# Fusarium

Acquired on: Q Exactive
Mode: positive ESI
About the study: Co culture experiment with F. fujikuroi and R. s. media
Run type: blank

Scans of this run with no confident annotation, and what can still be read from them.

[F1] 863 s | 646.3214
83.0502 109 C5H7O+
89.0606 99 C4H9O2+
107.0498 376 C7H7O+
149.0599 943 C9H9O2+
163.1119 999 C11H15O+
177.0551 460 C10H9O3+
205.1226 574 C13H17O2+
233.1175 220 C14H17O3+
323.1127 316 C16H19O7+
379.1770 361 C20H27O7+
407.1690 945
408.1716 266
527.2272 965 C29H35O9+
528.2288 205
Interpretation: C34H48NO11+; most likely C34H44O11 as [M+NH4]+. No structure assigned. A better scan would help confirm this. Confidence 0.73.

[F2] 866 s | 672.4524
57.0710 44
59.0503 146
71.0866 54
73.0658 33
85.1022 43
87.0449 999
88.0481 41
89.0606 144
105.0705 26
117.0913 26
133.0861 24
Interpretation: Small ions: 89.0606 C4H9O2+, 87.0449 C4H7O2+, 71.0866 C5H11+. Ranked ion formulas (unconfirmed): C32H66NO13+ (score 0.49, explains 76%).

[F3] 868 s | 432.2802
57.0711 27
73.0298 26
87.0448 139 C4H7O2+
89.0606 999 C4H9O2+
98.9849 137
100.1129 44
107.0710 27
133.0864 661 C6H13O3+
134.0899 41
177.1122 129 C8H17O4+
196.0607 36
311.2958 126
312.2992 86
395.2764 29
Interpretation: Tentatively Nonaethylene glycol, OCCOCCOCCOCCOCCOCCOCCOCCOCCO (C18H38O10, [M+NH4]+). Class: Organooxygen compounds. Confidence 0.66.
Possible structures for C18H38O10 [M+NH4]+ (probability): Nonaethylene glycol, OCCOCCOCCOCCOCCOCCOCCOCCOCCO: 0.66; something else: 0.34

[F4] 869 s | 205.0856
57.0710 63 C4H9+
109.1016 13
113.9641 199
115.9645 105
121.0289 19
131.9747 92
133.9752 31
149.0236 999 C8H5O3+ (loss of C4H8)
149.1327 18
150.0269 89
154.9903 16
160.0971 12
184.0019 24
203.1435 12
Interpretation: Likely Monobutyl phthalate, CCCCOC(=O)c1ccccc1C(=O)O (C12H14O4, [M+H-H2O]+). Confidence 0.72.
Possible structures for C12H14O4 [M+H-H2O]+ (probability): Monobutyl phthalate, CCCCOC(=O)c1ccccc1C(=O)O: 0.72; something else: 0.28

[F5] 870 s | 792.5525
57.0710 521 C4H9+
67.0552 532 C5H7+
71.0866 744 C5H11+
79.0552 482 C6H7+
81.0708 850 C6H9+
85.1020 502 C6H13+
91.0550 528 C7H7+
93.0707 484 C7H9+
95.0864 781 C7H11+
109.1016 387 C8H13+
119.0859 394 C9H11+
184.0737 888 C5H15NO4P+
651.5338 999
652.5382 518
Interpretation: The ion is C45H79NO8P+. Class: Glycerophospholipids. Confidence 0.99.

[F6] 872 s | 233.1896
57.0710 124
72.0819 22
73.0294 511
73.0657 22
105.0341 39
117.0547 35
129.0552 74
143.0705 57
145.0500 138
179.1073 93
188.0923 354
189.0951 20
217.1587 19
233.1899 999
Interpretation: Best ion formula, uncertain: C16H25O+. The call may need more than this one scan.

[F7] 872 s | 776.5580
67.0552 759 C5H7+
79.0551 548 C6H7+
81.0708 722 C6H9+
91.0550 482 C7H7+
93.0706 648 C7H9+
95.0864 629 C7H11+
105.0706 407 C8H9+
107.0861 440 C8H11+
119.0858 320 C9H11+
121.1016 343 C9H13+
184.0739 943 C5H15NO4P+
294.3154 454 C20H40N+
385.2738 999
392.2917 468 C20H43NO4P+
Interpretation: Best ion formula, uncertain: C45H79NO7P+. Class: Glycerophospholipids. Confidence 0.82.

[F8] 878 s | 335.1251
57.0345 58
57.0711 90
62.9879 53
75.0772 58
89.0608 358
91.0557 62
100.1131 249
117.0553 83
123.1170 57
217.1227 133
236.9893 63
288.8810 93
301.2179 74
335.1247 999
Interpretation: Small ions: 123.1170 C9H15+, 117.0553 C5H9O3+, 100.1131 C6H14N+, 89.0608 C4H9O2+, 57.0345 C3H5O+.

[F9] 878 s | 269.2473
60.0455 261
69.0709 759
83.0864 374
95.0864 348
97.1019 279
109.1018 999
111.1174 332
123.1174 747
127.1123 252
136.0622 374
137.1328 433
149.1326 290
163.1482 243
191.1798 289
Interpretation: Small ions: 137.1328 C10H17+, 127.1123 C8H15O+, 123.1174 C9H15+, 111.1174 C8H15+, 109.1018 C8H13+, 97.1019 C7H13+, 95.0864 C7H11+, 83.0864 C6H11+, 69.0709 C5H9+.

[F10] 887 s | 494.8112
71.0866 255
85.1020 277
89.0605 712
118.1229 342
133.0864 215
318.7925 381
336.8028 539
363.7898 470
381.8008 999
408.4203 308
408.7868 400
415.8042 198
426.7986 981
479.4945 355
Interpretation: Likely inorganic or metal-containing ion. Confidence 0.80.

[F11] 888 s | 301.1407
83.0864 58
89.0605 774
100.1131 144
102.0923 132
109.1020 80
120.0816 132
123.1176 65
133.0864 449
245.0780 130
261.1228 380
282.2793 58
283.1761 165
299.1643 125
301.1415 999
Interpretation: Small ions: 133.0864 C6H13O3+, 123.1176 C9H15+, 120.0816 C8H10N+, 109.1020 C8H13+, 102.0923 C5H12NO+, 100.1131 C6H14N+, 89.0605 C4H9O2+, 83.0864 C6H11+.

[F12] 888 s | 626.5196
57.0710 703 C4H9+
59.0502 206 C3H7O+
69.0710 126 C5H9+
71.0866 999 C5H11+
73.0657 245 C4H9O+
83.0864 173 C6H11+
85.1020 696 C6H13+
87.0450 237 C4H7O2+
89.0606 999
90.0923 133
97.1019 199 C7H13+
99.1176 118 C7H15+
117.0914 232 C6H13O2+
133.0864 250
Interpretation: C33H72NO9+; most likely C33H68O9 as [M+NH4]+. No structure assigned. Confidence 0.96.
Possible structures for C33H68O9 [M+NH4]+ (probability): CCCCCCCCCCCCCCCCCOCCOCCOCCOCCOCCOCCOCCOCCO: 0.18; CCCCCCCCCCCCCCCOCC(C)OCC(C)OCCOCCOCCOCCOCCOCCO: 0.09; CCCCCCCCCCCCOCC(C)OCC(C)OCC(C)OCC(C)OCC(C)OCCOCCOCCO: 0.06; something else: 0.67

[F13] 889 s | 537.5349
57.0710 71 C4H9+
59.0502 45 C3H7O+
71.0866 98 C5H11+
85.1020 77 C6H13+
89.0606 70
281.2953 207 C18H37N2+
282.2787 999 C18H36NO+
283.2827 210
299.3060 245 C18H39N2O+
300.3096 58
336.8027 25
363.7891 28
381.7993 39
426.8000 52
Interpretation: [M+H]+ of C34H68N2O2; a weak lead is N-[2-(hexadecanoylamino)ethyl]hexadecanamide, CCCCCCCCCCCCCCCC(=O)NCCNC(=O)CCCCCCCCCCCCCCC or something close to it. Confidence 0.63.
Possible structures for C34H68N2O2 [M+H]+ (probability): N-[2-(hexadecanoylamino)ethyl]hexadecanamide, CCCCCCCCCCCCCCCC(=O)NCCNC(=O)CCCCCCCCCCCCCCC: 0.63; something else: 0.37

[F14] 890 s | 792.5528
57.0710 531 C4H9+
67.0553 432 C5H7+
71.0865 635 C5H11+
79.0552 399 C6H7+
81.0707 652 C6H9+
85.1020 514 C6H13+
91.0551 424 C7H7+
93.0706 426 C7H9+
95.0863 679 C7H11+
105.0705 330 C8H9+
109.1017 362 C8H13+
184.0737 999 C5H15NO4P+
651.5338 958
652.5396 523
Interpretation: Best ion formula, uncertain: C45H79NO8P+. Class: Glycerophospholipids. Confidence 0.85.

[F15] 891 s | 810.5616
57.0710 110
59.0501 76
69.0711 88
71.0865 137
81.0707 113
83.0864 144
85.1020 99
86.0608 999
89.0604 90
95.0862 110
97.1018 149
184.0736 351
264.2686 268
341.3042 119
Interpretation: Small ions: 97.1018 C7H13+, 95.0862 C7H11+, 89.0604 C4H9O2+, 86.0608 C4H8NO+, 85.1020 C6H13+, 83.0864 C6H11+, 81.0707 C6H9+, 71.0865 C5H11+, 59.0501 C3H7O+.

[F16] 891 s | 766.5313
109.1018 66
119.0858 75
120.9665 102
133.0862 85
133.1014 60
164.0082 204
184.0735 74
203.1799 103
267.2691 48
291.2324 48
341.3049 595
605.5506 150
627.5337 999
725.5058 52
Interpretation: The ion is C39H76NO13+. A better scan would help confirm this.

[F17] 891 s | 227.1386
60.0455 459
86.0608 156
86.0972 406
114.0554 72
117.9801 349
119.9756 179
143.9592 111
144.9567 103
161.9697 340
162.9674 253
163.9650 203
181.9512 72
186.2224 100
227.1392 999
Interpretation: C11H19N2O3+; most likely C11H18N2O3 as [M+H]+. No structure assigned.

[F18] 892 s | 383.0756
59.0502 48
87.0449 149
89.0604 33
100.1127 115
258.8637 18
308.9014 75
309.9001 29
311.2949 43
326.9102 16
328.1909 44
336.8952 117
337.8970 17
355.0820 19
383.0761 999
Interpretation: Mass differences fit CO to 355.0820. Small ions: 100.1127 C6H14N+, 89.0604 C4H9O2+, 87.0449 C4H7O2+, 59.0502 C3H7O+.

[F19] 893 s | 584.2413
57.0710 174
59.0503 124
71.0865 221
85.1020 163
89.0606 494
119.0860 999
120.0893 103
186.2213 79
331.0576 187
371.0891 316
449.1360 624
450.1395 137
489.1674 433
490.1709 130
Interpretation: Small ions: 119.0860 C9H11+, 89.0606 C4H9O2+, 85.1020 C6H13+, 71.0865 C5H11+.

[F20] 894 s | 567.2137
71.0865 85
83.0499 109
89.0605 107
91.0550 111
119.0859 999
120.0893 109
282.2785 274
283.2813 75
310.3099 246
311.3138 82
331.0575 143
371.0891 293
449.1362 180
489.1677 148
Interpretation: Mass differences fit C6H6 to 489.1677. Small ions: 119.0859 C9H11+, 91.0550 C7H7+, 89.0605 C4H9O2+, 83.0499 C5H7O+, 71.0865 C5H11+.

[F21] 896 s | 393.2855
57.0714 12
71.0866 31
89.0605 15
149.0235 179 C8H5O3+
150.0269 36
167.0341 14
376.2595 999 C21H34N3O3+ (loss of NH3)
377.2625 260
378.2649 29
Interpretation: Best ion formula, uncertain: C21H37N4O3+. Confidence 0.64.
Possible structures for C21H33N3O3 [M+NH4]+ (probability): CC(C)(C)C(=O)Nc1cc(NC(=O)C(C)(C)C)cc(NC(=O)C(C)(C)C)c1: 0.25; something else: 0.75

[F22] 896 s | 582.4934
57.0710 343 C4H9+
59.0502 112 C3H7O+
71.0865 502 C5H11+
73.0659 128 C4H9O+
85.1020 378 C6H13+
87.0450 98 C4H7O2+
89.0606 999
119.0860 609 C9H11+
133.0863 86
177.1126 86
331.0584 152
371.0892 268
449.1359 503
489.1675 369
Interpretation: [M+NH4]+ of C31H64O8; a weak lead is CCCCCCCCCCCCCCCCCOCCOCCOCCOCCOCCOCCOCCO or something close to it. Class: Organooxygen compounds. Confidence 0.51.
Possible structures for C31H64O8 [M+NH4]+ (probability): CCCCCCCCCCCCCCCCCOCCOCCOCCOCCOCCOCCOCCO: 0.18; CCCCCCCCCCCCCCOCC(C)OCC(C)OCC(C)OCCOCCOCCOCCO: 0.08; CCCCCCCCCCCCCCCOCC(C)OCC(C)OCCOCCOCCOCCOCCO: 0.07; something else: 0.67

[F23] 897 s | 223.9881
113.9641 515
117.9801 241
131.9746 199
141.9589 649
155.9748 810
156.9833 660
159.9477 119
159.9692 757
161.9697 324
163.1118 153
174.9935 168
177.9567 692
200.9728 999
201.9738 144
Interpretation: Likely inorganic or metal-containing ion. Confidence 0.80.

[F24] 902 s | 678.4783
57.0709 161 C4H9+
59.0502 149 C3H7O+
71.0866 345 C5H11+
73.0296 312 C3H5O2+
85.1019 234 C6H13+
87.0447 153 C4H7O2+
89.0606 999 C4H9O2+
133.0863 571 C6H13O3+
177.1127 80 C8H17O4+
227.0821 63
247.2059 235 C17H27O+
291.2327 213 C19H31O2+
341.3049 57 C21H41O3+
495.2624 64
Interpretation: [M+NH4]+ of C35H64O11; a weak lead is CC(C)CCCCCCc1ccc(OCCOCCOCCOCCOCCOCCOCCOCCOCCOCCO)cc1 or something close to it. Confidence 0.52.
Possible structures for C35H64O11 [M+NH4]+ (probability): CCCCCCCCCc1ccc(OCCOCCOCCOCCOCCOCCOCCOCCOCCOCCO)cc1: 0.29; CCCCCCC(C)(C)c1ccc(OCCOCCOCCOCCOCCOCCOCCOCCOCCOCCO)cc1: 0.14; CC(C)C(C)CC(C)(C)c1ccc(OCCOCCOCCOCCOCCOCCOCCOCCOCCOCCO)cc1: 0.06; CC(C)CCCCCCc1ccc(OCCOCCOCCOCCOCCOCCOCCOCCOCCOCCO)cc1: 0.03; something else: 0.48

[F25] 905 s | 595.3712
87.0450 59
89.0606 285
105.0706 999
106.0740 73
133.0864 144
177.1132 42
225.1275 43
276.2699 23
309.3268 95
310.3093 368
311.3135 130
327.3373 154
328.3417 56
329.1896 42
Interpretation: Small ions: 133.0864 C6H13O3+, 105.0706 C8H9+, 89.0606 C4H9O2+, 87.0450 C4H7O2+.

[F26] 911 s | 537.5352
57.0710 96 C4H9+
59.0503 45 C3H7O+
71.0866 153 C5H11+
85.1020 103 C6H13+
87.0813 34
89.0606 111
133.0865 37
281.2953 218 C18H37N2+
282.2789 999 C18H36NO+
283.2828 202
299.3061 213 C18H39N2O+
300.3095 56
381.8001 37
426.7978 35
Interpretation: [M+H]+ of C34H68N2O2; a weak lead is N-[2-(hexadecanoylamino)ethyl]hexadecanamide, CCCCCCCCCCCCCCCC(=O)NCCNC(=O)CCCCCCCCCCCCCCC or something close to it. Class: Fatty Acyls. Confidence 0.62.
Possible structures for C34H68N2O2 [M+H]+ (probability): N-[2-(hexadecanoylamino)ethyl]hexadecanamide, CCCCCCCCCCCCCCCC(=O)NCCNC(=O)CCCCCCCCCCCCCCC: 0.62; something else: 0.38

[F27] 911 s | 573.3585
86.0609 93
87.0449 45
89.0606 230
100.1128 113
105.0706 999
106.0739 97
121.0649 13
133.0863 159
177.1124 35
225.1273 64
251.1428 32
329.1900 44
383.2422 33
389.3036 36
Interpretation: Small ions: 105.0706 C8H9+, 100.1128 C6H14N+, 89.0606 C4H9O2+, 86.0609 C4H8NO+.

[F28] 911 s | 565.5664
59.0502 62 C3H7O+
71.0866 77 C5H11+
89.0606 239
105.0706 93 C8H9+
119.0861 150 C9H11+
133.0865 115
281.2953 198 C18H37N2+
282.2790 999 C18H36NO+
283.2826 179
299.3067 220 C18H39N2O+
309.3273 212 C20H41N2+
310.3101 914 C20H40NO+
311.3143 199
327.3372 191 C20H43N2O+
Interpretation: Likely N-[2-(hexadecanoylamino)ethyl]octadecanamide, CCCCCCCCCCCCCCCCCC(=O)NCCNC(=O)CCCCCCCCCCCCCCC or a close isomer (C36H72N2O2, [M+H]+). Confidence 0.71.
Possible structures for C36H72N2O2 [M+H]+ (probability): N-[2-(hexadecanoylamino)ethyl]octadecanamide, CCCCCCCCCCCCCCCCCC(=O)NCCNC(=O)CCCCCCCCCCCCCCC: 0.71; something else: 0.29

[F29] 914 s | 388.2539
69.0707 53 C5H9+
73.0293 29
87.0450 100 C4H7O2+
89.0606 999 C4H9O2+
90.0639 27
100.1128 94
131.0710 28
133.0863 616 C6H13O3+
134.0896 29
167.0559 44 C5H11O6+
177.1128 114 C8H17O4+
223.0638 110
225.0425 72
299.0616 61
Interpretation: Likely Octaethylene glycol, OCCOCCOCCOCCOCCOCCOCCOCCO or a close isomer (C16H34O9, [M+NH4]+). Class: Organooxygen compounds. Confidence 0.90.
Possible structures for C16H34O9 [M+NH4]+ (probability): Octaethylene glycol, OCCOCCOCCOCCOCCOCCOCCOCCO: 0.44; something else: 0.56
